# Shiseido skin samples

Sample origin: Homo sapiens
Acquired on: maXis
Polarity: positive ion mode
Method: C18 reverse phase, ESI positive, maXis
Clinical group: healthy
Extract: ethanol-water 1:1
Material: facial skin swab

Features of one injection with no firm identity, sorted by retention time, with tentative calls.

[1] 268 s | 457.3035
89.0565 16
90.0542 19
91.0536 18 C7H7+
103.0752 64 C5H11O2+
117.0908 97 C6H13O2+
118.0919 17
133.0850 100 C6H13O3+
145.0856 16 C7H13O3+
147.1008 76 C7H15O3+
155.1060 21 C9H15O2+
161.1153 37
162.1083 17
167.1043 19
173.1164 31 C9H17O3+
177.1118 59 C8H17O4+
184.1205 18
191.1278 19 C9H19O4+
211.1206 21
217.1251 20
218.1079 20
223.1563 16 C10H23O5+
233.8931 19
265.1645 20 C12H25O6+
267.1775 18 C12H27O6+
270.2093 22
283.9023 16
286.8632 18
297.2112 20
298.1981 15
300.8679 16
312.2233 15
315.1701 17
350.8640 15
405.8560 18
420.3282 22
455.2646 26
Annotation: Ion formula probably C21H45O10+. This scan alone may not settle the call.
Ranked candidates for C21H44O10 [M+H]+: CCOCCOCCOCCOCCOCCOCCOCCOCCOCCOC (24%); none of these (76%)

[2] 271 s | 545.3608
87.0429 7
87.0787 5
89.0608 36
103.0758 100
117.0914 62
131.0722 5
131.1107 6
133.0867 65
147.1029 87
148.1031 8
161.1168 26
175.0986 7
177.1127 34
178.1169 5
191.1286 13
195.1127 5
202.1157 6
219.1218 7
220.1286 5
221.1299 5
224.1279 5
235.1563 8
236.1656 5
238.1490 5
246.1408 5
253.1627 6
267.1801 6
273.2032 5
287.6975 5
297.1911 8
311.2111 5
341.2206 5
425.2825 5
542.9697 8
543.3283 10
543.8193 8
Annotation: Fragments with one fitting formula: 89.0608 C4H9O2+, 87.0429 C4H7O2+. Commonly read as 89.0608 (polyethylene glycol unit), though other structures fit. Tentative formulas, best first: C29H54O7P+ (87% of fragment height); C28H53N2O6S+ (90% of fragment height). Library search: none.

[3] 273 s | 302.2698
86.0633 4
95.0907 6
97.1025 5 C7H13+
107.0754 6
109.1043 4
183.1813 6
183.2081 5
200.2031 4 C12H26NO+
207.0487 6
221.2232 7
222.1296 4
223.2050 3
234.2123 5
234.2373 4
236.2372 32 C16H30N+
237.2276 4
241.2432 6
246.2186 4
247.2444 5
248.2383 5 C17H30N+
249.2738 4
253.0827 3
256.2382 3
264.1893 3
264.2355 14
266.2473 100 C17H32NO+
267.1972 4
267.2526 11
282.8921 4
284.2519 11
285.2564 12
285.2847 7
302.2688 15 C17H36NO3+ precursor
Annotation: C17H36NO3+; most likely C17H35NO3 as [M+H]+. No structure assigned. This scan alone may not settle the call.

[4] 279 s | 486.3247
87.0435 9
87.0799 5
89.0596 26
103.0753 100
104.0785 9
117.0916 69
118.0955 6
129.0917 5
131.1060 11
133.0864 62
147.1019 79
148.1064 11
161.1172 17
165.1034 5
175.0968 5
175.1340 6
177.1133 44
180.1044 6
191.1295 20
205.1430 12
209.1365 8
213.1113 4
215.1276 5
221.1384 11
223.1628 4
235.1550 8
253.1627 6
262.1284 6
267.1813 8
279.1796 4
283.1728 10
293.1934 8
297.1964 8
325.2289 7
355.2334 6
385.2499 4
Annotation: Fragments with one fitting formula: 89.0596 C4H9O2+, 87.0435 C4H7O2+. Commonly read as 89.0596 (polyethylene glycol unit), though other structures fit. No formula scored well. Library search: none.

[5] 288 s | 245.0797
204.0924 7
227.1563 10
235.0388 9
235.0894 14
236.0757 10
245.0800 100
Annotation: Ion formula C12H14NaO4+; adduct and structure open. This ion alone may not settle the call.

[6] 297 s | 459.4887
103.0760 8 C5H11O2+
131.1057 4 C7H15O2+
133.0854 3
177.1127 4
230.2479 100 C14H32NO+
231.2528 20
459.4876 32 C28H63N2O2+ precursor
Annotation: Ion formula probably C28H63N2O2+. This scan alone may not settle the call.

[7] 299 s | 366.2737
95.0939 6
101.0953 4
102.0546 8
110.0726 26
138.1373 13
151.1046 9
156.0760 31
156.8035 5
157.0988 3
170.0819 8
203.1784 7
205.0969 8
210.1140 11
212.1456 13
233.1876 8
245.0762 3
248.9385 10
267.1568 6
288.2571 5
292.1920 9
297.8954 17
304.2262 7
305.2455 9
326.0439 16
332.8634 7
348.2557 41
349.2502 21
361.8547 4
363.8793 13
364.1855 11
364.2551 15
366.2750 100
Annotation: Ion formula C20H36N3O3+; adduct and structure open. This scan alone may not settle the call.

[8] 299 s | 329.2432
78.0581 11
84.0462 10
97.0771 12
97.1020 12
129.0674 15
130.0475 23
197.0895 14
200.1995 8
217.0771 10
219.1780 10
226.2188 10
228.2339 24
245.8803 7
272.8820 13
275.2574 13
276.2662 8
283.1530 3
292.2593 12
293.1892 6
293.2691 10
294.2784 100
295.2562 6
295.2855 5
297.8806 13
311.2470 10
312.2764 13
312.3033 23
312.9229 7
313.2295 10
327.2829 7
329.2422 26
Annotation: Ion formula probably C17H33N2O4+. This scan alone may not settle the call. Much of the strong signal is not assigned to this ion.
